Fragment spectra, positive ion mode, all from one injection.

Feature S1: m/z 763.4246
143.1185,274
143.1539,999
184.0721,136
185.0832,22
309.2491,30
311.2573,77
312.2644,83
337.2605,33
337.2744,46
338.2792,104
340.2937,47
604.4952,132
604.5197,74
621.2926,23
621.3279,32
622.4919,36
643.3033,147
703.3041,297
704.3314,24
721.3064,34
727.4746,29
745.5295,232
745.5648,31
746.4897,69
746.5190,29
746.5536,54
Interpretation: Fragments with one fitting formula: 143.1539 C8H19N2+, 143.1185 C7H15N2O+. Formula: undetermined. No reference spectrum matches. Elutes at 285 s.

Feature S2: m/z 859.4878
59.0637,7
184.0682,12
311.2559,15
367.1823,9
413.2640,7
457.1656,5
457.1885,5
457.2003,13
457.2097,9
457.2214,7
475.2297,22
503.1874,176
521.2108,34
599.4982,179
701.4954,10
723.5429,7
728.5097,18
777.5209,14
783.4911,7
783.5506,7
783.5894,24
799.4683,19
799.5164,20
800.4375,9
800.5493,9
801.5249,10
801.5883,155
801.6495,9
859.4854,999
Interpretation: Mass differences fit C2H4O2 to 799.4683. Ion formula probably C46H77KO10P+. This ion alone may not settle the call. Elutes at 313 s.

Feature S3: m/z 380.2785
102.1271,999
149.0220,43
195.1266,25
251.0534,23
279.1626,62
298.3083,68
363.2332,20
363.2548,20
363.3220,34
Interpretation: Fragments with one fitting formula: 102.1271 C6H16N+. Ranked ion formulas (unconfirmed): C22H38NO4+ (score 0.31, explains 47%). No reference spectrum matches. Elutes at 318 s.

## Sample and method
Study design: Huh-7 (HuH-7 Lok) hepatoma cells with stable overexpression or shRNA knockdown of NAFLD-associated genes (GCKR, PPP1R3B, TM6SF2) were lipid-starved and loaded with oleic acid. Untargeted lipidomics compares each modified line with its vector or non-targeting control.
Run type: pooled QC
Method: positive mode QTOF lipidomics
Data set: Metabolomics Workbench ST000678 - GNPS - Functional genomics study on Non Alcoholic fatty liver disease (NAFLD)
